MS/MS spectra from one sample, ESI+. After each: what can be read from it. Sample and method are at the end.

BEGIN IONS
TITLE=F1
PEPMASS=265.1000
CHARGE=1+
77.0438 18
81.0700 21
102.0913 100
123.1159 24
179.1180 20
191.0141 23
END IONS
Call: By mass alone: 81.0700 C6H9+. Formula candidates: C13H17N2O2S+ (58% of fragment height). It comes off at 128 s.

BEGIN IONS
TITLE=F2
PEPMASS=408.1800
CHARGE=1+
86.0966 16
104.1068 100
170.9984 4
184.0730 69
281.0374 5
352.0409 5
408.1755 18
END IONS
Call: Formula candidates: C24H26NO5+ (78% of fragment height). Under C24H26NO5+: peaks explained: 104.1068 C5H14NO+, 86.0966 C5H12N+. It comes off at 138 s.

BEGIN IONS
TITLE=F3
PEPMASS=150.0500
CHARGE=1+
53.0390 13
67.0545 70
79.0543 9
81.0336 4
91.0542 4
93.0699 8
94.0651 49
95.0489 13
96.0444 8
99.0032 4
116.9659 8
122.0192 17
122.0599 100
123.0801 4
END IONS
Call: Precursor loses C2H4 to 122.0192. By mass alone: 79.0543 C6H7+. It comes off at 158 s.

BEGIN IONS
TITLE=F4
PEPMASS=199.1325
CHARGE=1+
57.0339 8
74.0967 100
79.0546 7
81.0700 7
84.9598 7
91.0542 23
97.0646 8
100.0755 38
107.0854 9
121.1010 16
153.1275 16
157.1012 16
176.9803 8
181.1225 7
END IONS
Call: The ion is C11H19O3+. Some main peaks are unassigned, so the spectrum may be mixed. It comes off at 256 s.

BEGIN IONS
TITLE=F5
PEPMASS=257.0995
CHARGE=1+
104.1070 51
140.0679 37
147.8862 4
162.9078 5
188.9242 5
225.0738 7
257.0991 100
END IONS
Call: Precursor loses CH4O to 225.0738. By mass alone: 104.1070 C5H14NO+. Possible markers: 104.1070 (choline). It comes off at 35 s.

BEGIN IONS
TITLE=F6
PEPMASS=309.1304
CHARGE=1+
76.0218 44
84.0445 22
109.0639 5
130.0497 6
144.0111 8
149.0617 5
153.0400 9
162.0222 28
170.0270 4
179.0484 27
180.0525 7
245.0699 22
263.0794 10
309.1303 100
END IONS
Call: By mass alone: 130.0497 C5H8NO3+, 84.0445 C4H6NO+. Possible markers: 84.0445 (glutamate or glutamine fragment). It comes off at 194 s.

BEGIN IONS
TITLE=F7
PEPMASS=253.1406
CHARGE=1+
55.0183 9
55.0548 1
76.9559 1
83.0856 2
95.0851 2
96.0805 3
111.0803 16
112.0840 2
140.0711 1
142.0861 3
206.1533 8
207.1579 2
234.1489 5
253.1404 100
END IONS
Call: By mass alone: 111.0803 C7H11O+, 96.0805 C6H10N+, 95.0851 C7H11+, 83.0856 C6H11+, 55.0548 C4H7+, 55.0183 C3H3O+. It comes off at 254 s.

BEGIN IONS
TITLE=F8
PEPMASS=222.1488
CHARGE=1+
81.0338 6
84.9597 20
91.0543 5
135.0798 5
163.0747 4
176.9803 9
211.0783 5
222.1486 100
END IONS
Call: Ion formula probably C13H20NO2+. It comes off at 167 s.

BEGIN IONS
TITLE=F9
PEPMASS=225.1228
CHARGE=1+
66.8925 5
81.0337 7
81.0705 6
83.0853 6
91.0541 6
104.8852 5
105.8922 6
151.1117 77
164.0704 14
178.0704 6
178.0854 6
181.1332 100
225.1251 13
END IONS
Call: Ion C11H17N2O3+, likely [M+H]+ of C11H16N2O3; structure open. It comes off at 217 s.
Ranked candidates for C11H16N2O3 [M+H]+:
- Butalbital, C=CCC1(CC(C)C)C(=O)NC(=O)NC1=O 14%
- other 86%
Annotated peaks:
- 81.0337 = C5H5O+
- 81.0705 = C6H9+
- 83.0853 = C6H11+
- 91.0541 = C7H7+
- 151.1117 = C10H15O+ (CH2N2O2 lost)
- 164.0704 = C9H10NO2+ (C2H7NO lost)
- 178.0854 = C10H12NO2+ (CH5NO lost)
- 181.1332 = C10H17N2O+ (CO2 lost)
- 225.1251 = precursor

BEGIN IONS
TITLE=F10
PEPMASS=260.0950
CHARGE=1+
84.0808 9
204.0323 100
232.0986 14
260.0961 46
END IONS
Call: Tentatively 4-chloro-1-(2-methylpropyl)imidazo[4,5-c]quinoline, CC(C)Cn1cnc2c(Cl)nc3ccccc3c21 (C14H14ClN3, [M+H]+). It comes off at 135 s.
Ranked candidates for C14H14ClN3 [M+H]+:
- 4-chloro-1-(2-methylpropyl)imidazo[4,5-c]quinoline, CC(C)Cn1cnc2c(Cl)nc3ccccc3c21 66%
- other 34%
Annotated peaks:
- 84.0808 = C5H10N+
- 204.0323 = C10H7ClN3+ (C4H8 lost)
- 260.0961 = precursor

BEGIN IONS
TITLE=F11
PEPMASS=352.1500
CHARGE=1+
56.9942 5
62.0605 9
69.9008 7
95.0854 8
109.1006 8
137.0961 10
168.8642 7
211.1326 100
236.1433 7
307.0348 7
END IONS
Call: Formula candidates: C16H22N3O6+ (62% of fragment height). Under C16H22N3O6+: peaks explained: 211.1326 C12H19O3+, 137.0961 C9H13O+, 109.1006 C8H13+, 95.0854 C7H11+, 62.0605 C2H8NO+. It comes off at 140 s.

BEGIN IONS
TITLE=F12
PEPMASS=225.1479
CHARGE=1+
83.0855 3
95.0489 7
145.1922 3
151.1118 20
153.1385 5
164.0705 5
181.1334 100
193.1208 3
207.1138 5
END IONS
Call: Ion formula probably C13H21O3+. Another ion of the same compound would help confirm this. Some main peaks are unassigned, so the spectrum may be mixed. It comes off at 216 s.

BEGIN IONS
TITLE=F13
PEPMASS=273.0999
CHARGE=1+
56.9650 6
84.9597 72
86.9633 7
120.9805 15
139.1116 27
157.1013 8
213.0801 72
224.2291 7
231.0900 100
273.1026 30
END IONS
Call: Likely calcium adduct ion: CaC11H21O5+. It comes off at 248 s.

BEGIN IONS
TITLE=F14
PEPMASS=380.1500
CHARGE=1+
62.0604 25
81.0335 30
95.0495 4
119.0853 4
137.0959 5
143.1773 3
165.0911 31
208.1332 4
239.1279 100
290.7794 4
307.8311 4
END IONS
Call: By mass alone: 81.0335 C5H5O+, 62.0604 C2H8NO+. Formula candidates: C22H22NO5+ (82% of fragment height). It comes off at 132 s.

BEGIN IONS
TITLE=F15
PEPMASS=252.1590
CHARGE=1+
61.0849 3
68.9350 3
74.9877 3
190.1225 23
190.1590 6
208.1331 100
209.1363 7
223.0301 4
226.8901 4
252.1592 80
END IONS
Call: Ion formula probably C14H22NO3+. It comes off at 169 s.
Annotated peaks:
- 190.1225 = C12H16NO+ (C2H6O2 lost)
- 190.1590 = C13H20N+ (CH2O3 lost)
- 208.1331 = C12H18NO2+ (C2H4O lost)
- 252.1592 = precursor

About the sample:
Organism: Mus musculus
MS platform: Q Exactive
Preparation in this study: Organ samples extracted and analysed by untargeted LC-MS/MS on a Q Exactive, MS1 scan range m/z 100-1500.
Sex: female
Material: blood
Study: ABX 3D Mouse Plates 22-28
